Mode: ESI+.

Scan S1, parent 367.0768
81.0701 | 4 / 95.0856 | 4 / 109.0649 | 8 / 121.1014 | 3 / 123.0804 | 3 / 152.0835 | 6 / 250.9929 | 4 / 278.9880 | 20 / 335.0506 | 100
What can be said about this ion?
Neutral losses: CH4O to 335.0506. By mass alone: 109.0649 C7H9O+. Formula candidates: C15H15N2O9+, score 0.30; C11H21NaO10P+, score 0.11; C18H20ClO4S+, score 0.10. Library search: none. RT 604 s.

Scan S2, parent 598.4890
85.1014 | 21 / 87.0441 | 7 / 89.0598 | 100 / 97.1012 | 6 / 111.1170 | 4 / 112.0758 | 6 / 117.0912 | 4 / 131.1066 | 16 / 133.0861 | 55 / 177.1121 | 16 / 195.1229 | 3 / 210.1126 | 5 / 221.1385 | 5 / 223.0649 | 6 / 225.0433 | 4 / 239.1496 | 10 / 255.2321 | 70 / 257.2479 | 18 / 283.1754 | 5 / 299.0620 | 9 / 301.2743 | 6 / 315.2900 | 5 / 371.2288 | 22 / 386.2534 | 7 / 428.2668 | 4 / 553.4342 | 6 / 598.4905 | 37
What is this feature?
Ion formula probably C31H68NO9+. RT 667 s.
Assigned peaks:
- 85.1014 = C6H13+
- 87.0441 = C4H7O2+
- 97.1012 = C7H13+
- 117.0912 = C6H13O2+
- 131.1066 = C7H15O2+
- 210.1126 = C11H16NO3+
- 239.1496 = C10H23O6+
- 255.2321 = C16H31O2+
- 257.2479 = C16H33O2+
- 283.1754 = C12H27O7+
- 301.2743 = C18H37O3+
- 315.2900 = C19H39O3+
- 371.2288 = C16H35O9+
- 598.4905 = precursor
Ranked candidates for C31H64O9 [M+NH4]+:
- 39% CCCCCCCCCCCCCCCOCCOCCOCCOCCOCCOCCOCCOCCO
- 4% CCCCCCCCCCCCOCCOCCOCCOCCOCCOCCOCCOCCOC(C)C
- 57% something else

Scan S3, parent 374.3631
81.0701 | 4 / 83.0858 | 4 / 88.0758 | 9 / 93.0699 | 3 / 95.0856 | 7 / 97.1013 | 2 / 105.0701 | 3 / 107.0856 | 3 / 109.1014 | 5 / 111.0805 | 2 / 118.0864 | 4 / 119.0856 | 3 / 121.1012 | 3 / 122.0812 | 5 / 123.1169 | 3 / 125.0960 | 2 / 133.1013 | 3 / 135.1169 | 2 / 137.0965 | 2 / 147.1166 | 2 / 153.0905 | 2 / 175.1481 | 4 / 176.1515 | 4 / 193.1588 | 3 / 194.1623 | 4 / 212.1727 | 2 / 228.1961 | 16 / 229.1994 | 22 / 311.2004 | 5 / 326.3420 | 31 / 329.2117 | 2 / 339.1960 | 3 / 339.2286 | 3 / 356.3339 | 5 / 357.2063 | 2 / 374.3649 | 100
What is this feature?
Ion formula probably C22H48NO3+. The call may need more than this one scan. RT 618 s.
Assigned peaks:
- 81.0701 = C6H9+
- 83.0858 = C6H11+
- 88.0758 = C4H10NO+
- 93.0699 = C7H9+
- 95.0856 = C7H11+
- 97.1013 = C7H13+
- 105.0701 = C8H9+
- 107.0856 = C8H11+
- 109.1014 = C8H13+
- 111.0805 = C7H11O+
- 118.0864 = C5H12NO2+
- 119.0856 = C9H11+
- 121.1012 = C9H13+
- 122.0812 = C4H12NO3+
- 123.1169 = C9H15+
- 125.0960 = C8H13O+
- 133.1013 = C10H13+
- 135.1169 = C10H15+
- 137.0965 = C9H13O+
- 147.1166 = C11H15+
- 175.1481 = C13H19+
- 193.1588 = C13H21O+
- 326.3420 = C21H44NO+ (loss of CH4O2)
- 374.3649 = precursor
Ranked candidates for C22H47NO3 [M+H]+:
- 38% 2-[hexadecyl-[2-(2-hydroxyethoxy)ethyl]amino]ethanol, CCCCCCCCCCCCCCCCN(CCO)CCOCCO
- 62% something else

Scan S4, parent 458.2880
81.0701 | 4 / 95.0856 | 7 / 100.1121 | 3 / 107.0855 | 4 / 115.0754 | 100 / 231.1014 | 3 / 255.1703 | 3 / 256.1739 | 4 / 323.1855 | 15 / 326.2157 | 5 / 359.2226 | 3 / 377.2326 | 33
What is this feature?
Ion formula probably C25H41NNaO5+. Another ion of the same compound would help confirm this. RT 616 s.
Assigned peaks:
- 95.0856 = C7H11+
- 115.0754 = C6H11O2+
- 323.1855 = C18H27O5+
- 377.2326 = C22H33O5+ (loss of C3H8NNa)

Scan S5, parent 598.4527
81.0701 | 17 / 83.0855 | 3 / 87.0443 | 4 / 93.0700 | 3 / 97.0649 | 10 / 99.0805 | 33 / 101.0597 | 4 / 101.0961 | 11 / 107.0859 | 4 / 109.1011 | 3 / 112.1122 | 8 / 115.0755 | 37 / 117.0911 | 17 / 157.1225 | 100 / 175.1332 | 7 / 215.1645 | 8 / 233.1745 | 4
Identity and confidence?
Ion C30H64NO10+, likely [M+NH4]+ of C30H60O10; structure open. Likely class: Organooxygen compounds. RT 623 s.
Assigned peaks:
- 81.0701 = C6H9+
- 87.0443 = C4H7O2+
- 97.0649 = C6H9O+
- 99.0805 = C6H11O+
- 101.0961 = C6H13O+
- 115.0755 = C6H11O2+
- 117.0911 = C6H13O2+
- 157.1225 = C9H17O2+
- 175.1332 = C9H19O3+
- 215.1645 = C12H23O3+
Ranked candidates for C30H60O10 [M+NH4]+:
- 16% C=CCOCC(C)OCC(C)OCC(C)OCC(C)OCC(C)OCC(C)OCC(C)OCC(C)OCC(C)O (in silico)
- 4% C=CCOC(C)COC(C)COC(C)COC(C)COC(C)COC(C)COC(C)COC(C)COC(C)CO (in silico)
- 3% 1,5,9,13,17,21,25,29,33,37-decaoxacyclotetracontane, C1COCCCOCCCOCCCOCCCOCCCOCCCOCCCOCCCOCCCOC1
- 77% something else

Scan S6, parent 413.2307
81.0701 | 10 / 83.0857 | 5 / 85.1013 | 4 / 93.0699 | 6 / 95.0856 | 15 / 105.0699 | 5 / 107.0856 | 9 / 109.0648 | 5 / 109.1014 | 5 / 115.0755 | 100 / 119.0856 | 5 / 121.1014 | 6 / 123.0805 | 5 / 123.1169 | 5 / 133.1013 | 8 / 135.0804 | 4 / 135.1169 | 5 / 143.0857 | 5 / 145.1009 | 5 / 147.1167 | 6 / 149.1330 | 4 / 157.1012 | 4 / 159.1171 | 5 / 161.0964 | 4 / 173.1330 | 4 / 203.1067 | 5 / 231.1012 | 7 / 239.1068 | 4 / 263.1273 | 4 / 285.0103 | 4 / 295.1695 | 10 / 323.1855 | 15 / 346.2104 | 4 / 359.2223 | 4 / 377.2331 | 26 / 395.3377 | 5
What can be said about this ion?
Ion formula probably C23H34NaO5+. Another ion of the same compound would help confirm this. RT 617 s.
Assigned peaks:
- 81.0701 = C6H9+
- 83.0857 = C6H11+
- 93.0699 = C7H9+
- 95.0856 = C7H11+
- 105.0699 = C8H9+
- 107.0856 = C8H11+
- 109.0648 = C7H9O+
- 109.1014 = C8H13+
- 115.0755 = C6H11O2+
- 119.0856 = C9H11+
- 121.1014 = C9H13+
- 123.0805 = C8H11O+
- 123.1169 = C9H15+
- 133.1013 = C10H13+
- 135.1169 = C10H15+
- 143.0857 = C11H11+
- 145.1009 = C11H13+
- 147.1167 = C11H15+
- 149.1330 = C11H17+
- 157.1012 = C12H13+
- 159.1171 = C12H15+
- 173.1330 = C13H17+
- 203.1067 = C13H15O2+
- 231.1012 = C14H15O3+
- 263.1273 = C15H19O4+
- 295.1695 = C20H23O2+
- 323.1855 = C18H27O5+ (loss of C5H7Na)
- 377.2331 = C22H33O5+ (loss of CHNa)

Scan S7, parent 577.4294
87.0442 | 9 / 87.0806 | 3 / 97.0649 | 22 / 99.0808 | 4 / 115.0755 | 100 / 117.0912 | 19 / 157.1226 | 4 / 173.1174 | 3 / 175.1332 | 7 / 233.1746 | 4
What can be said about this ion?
By mass alone: 117.0912 C6H13O2+, 115.0755 C6H11O2+, 97.0649 C6H9O+, 87.0442 C4H7O2+. Formula candidates: C31H61O9+, score 0.23. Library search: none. RT 682 s.

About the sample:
Source given for the study: environmental samples
MS platform: Q Exactive
Study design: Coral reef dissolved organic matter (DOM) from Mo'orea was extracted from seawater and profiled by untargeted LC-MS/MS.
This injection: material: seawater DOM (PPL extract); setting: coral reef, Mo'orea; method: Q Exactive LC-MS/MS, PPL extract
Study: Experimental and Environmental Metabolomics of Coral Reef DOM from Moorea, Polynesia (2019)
